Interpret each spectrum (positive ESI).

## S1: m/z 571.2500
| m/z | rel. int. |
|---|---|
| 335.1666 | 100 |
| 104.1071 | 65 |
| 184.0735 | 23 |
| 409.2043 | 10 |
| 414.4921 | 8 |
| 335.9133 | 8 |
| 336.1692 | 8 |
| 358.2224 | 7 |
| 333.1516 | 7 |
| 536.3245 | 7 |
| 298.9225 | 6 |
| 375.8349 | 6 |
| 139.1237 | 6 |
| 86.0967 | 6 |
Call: Small ions: 139.1237 C8H15N2+, 104.1071 C5H14NO+, 86.0967 C5H12N+. Possible markers: 104.1071 (choline). No formula scored well. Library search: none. Observed at 6.5 min.

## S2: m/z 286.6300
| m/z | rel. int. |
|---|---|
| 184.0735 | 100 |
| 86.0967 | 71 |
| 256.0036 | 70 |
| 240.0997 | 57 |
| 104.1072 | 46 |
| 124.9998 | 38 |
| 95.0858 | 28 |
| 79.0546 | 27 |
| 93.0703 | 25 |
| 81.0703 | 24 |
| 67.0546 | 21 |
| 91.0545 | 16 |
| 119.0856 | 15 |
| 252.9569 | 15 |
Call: Small ions: 86.0967 C5H12N+, 81.0703 C6H9+, 79.0546 C6H7+, 67.0546 C5H7+. No formula scored well. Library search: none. Observed at 5.7 min.

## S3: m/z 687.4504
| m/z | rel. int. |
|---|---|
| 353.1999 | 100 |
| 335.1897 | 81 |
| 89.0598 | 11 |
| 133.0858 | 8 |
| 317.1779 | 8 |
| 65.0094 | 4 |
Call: Tentative formulas, best first: C37H67O9S+, score 0.69. If right, neutral C37H66O9S, [M+H]+. Under C37H67O9S+: peaks explained: 353.1999 C16H33O6S+, 335.1897 C16H31O5S+, 317.1779 C16H29O4S+. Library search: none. Observed at 6.9 min.

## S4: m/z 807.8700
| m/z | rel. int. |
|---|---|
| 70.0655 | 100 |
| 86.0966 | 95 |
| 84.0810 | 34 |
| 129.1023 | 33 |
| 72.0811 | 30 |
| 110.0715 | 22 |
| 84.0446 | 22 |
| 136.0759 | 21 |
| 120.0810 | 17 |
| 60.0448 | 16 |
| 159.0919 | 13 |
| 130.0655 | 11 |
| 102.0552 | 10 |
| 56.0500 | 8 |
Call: Small ions: 159.0919 C10H11N2+, 136.0759 C8H10NO+, 130.0655 C9H8N+, 129.1023 C6H13N2O+, 120.0810 C8H10N+, 110.0715 C5H8N3+, 102.0552 C4H8NO2+, 86.0966 C5H12N+, 84.0810 C5H10N+, 84.0446 C4H6NO+, 72.0811 C4H10N+, 70.0655 C4H8N+, 60.0448 C2H6NO+, 56.0500 C3H6N+. Possible markers: 136.0759 (tyrosine immonium), 120.0810 (phenylalanine immonium), 110.0715 (histidine immonium). No formula scored well. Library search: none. Observed at 4.5 min.

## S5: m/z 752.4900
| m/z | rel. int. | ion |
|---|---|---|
| 70.0656 | 100 | C4H8N+ |
| 86.0966 | 69 | C5H12N+ |
| 183.1500 | 31 | C10H19N2O+ |
| 298.1772 | 23 |  |
| 120.0807 | 22 | C8H10N+ |
| 136.0759 | 19 | C8H10NO+ |
| 84.0447 | 18 | C4H6NO+ |
| 211.1441 | 18 | C11H19N2O2+ |
| 229.1557 | 16 | C11H21N2O3+ |
| 316.1870 | 9 |  |
| 182.0812 | 8 | C9H12NO3+ |
| 110.0718 | 7 | C5H8N3+ |
| 280.1679 | 7 |  |
| 101.0710 | 7 | C4H9N2O+ |
Call: Likely formula C37H65N7O9 ([M+H]+, ion C37H66N7O9+). Class: Polypeptides. Estimated probability 0.89. Observed at 3.7 min.

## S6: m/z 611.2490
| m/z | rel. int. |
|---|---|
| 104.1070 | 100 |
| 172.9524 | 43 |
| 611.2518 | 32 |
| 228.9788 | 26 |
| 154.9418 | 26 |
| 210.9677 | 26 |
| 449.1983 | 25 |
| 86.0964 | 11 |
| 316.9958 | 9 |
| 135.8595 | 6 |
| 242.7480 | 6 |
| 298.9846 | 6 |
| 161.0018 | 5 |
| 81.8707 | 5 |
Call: Mass differences fit C6H10O5 to 449.1983. Small ions: 104.1070 C5H14NO+, 86.0964 C5H12N+. Possible markers: 104.1070 (choline). No formula scored well. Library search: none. Observed at 6.2 min.

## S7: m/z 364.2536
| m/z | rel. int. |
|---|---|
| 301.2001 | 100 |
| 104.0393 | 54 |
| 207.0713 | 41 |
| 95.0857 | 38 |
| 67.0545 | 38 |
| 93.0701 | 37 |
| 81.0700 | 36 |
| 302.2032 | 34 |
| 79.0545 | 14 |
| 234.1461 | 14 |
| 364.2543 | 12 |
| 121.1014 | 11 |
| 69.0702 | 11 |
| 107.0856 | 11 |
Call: Small ions: 121.1014 C9H13+, 107.0856 C8H11+, 95.0857 C7H11+, 93.0701 C7H9+, 81.0700 C6H9+, 79.0545 C6H7+, 69.0702 C5H9+, 67.0545 C5H7+. No formula scored well. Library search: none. Observed at 6.9 min.

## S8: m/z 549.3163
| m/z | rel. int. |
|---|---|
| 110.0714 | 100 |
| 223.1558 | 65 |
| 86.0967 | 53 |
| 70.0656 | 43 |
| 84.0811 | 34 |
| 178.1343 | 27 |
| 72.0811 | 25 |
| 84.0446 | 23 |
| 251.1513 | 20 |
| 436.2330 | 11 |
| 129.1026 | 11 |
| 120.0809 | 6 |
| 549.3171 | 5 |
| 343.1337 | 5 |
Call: Small ions: 129.1026 C6H13N2O+, 120.0809 C8H10N+, 110.0714 C5H8N3+, 86.0967 C5H12N+, 84.0811 C5H10N+, 84.0446 C4H6NO+, 72.0811 C4H10N+, 70.0656 C4H8N+. Possible markers: 110.0714 (histidine immonium), 86.0967 (leucine or isoleucine immonium), 84.0811 (lysine or pipecolate immonium). No formula scored well. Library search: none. Observed at 2.8 min.

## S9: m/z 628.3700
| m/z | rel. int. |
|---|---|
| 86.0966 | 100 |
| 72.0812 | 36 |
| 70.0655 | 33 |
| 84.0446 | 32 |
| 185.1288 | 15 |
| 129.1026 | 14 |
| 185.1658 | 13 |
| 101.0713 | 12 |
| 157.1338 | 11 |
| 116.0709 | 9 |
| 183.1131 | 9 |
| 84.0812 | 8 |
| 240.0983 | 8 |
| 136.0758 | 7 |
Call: Small ions: 157.1338 C8H17N2O+, 136.0758 C8H10NO+, 129.1026 C6H13N2O+, 116.0709 C5H10NO2+, 101.0713 C4H9N2O+, 86.0966 C5H12N+, 84.0812 C5H10N+, 84.0446 C4H6NO+, 72.0812 C4H10N+, 70.0655 C4H8N+. Possible markers: 86.0966 (leucine or isoleucine immonium), 84.0446 (glutamate or glutamine fragment), 70.0655 (proline immonium). No formula scored well. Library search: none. Observed at 2.7 min.

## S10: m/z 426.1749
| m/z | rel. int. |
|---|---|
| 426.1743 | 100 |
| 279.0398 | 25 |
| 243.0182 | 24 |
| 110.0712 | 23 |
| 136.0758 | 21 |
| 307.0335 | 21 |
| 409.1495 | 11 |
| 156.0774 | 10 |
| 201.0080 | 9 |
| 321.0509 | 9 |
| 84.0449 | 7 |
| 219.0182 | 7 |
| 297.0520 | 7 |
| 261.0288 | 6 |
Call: Mass differences fit NH3 to 409.1495. Small ions: 136.0758 C8H10NO+, 110.0712 C5H8N3+, 84.0449 C4H6NO+. Possible markers: 136.0758 (tyrosine immonium), 110.0712 (histidine immonium), 84.0449 (glutamate or glutamine fragment). No formula scored well. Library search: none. Observed at 0.5 min.

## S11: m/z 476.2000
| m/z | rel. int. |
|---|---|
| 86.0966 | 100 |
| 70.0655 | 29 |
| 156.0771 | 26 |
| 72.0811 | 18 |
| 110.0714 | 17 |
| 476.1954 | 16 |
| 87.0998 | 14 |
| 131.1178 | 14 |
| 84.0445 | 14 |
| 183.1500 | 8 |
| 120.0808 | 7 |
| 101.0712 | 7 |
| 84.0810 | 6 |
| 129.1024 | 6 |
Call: Small ions: 156.0771 C6H10N3O2+, 129.1024 C6H13N2O+, 120.0808 C8H10N+, 110.0714 C5H8N3+, 101.0712 C4H9N2O+, 86.0966 C5H12N+, 84.0810 C5H10N+, 84.0445 C4H6NO+, 72.0811 C4H10N+, 70.0655 C4H8N+. Possible markers: 110.0714 (histidine immonium), 86.0966 (leucine or isoleucine immonium), 70.0655 (proline immonium). Tentative formulas, best first: C27H30N3O3S+, score 0.11. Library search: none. Observed at 3.0 min.

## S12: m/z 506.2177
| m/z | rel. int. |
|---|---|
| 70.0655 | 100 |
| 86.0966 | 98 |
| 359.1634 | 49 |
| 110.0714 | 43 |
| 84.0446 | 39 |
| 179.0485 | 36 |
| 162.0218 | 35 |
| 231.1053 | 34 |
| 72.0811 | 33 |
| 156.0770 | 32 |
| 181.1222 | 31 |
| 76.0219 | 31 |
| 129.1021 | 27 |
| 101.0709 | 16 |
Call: Small ions: 156.0770 C6H10N3O2+, 110.0714 C5H8N3+, 101.0709 C4H9N2O+, 86.0966 C5H12N+, 84.0446 C4H6NO+, 72.0811 C4H10N+, 70.0655 C4H8N+. Possible markers: 110.0714 (histidine immonium), 86.0966 (leucine or isoleucine immonium), 84.0446 (glutamate or glutamine fragment). Tentative formulas, best first: C21H36N3O9S+, score 0.10. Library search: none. Observed at 3.1 min.

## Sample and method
Sample origin: Mus musculus
Acquired on: Q Exactive
Study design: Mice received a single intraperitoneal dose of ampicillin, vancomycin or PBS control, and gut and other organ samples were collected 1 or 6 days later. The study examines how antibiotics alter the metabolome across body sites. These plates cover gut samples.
Extract: methanol-water (1:1)
Method: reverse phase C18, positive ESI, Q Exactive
Project: ABX 3D Mouse Plates 1-16
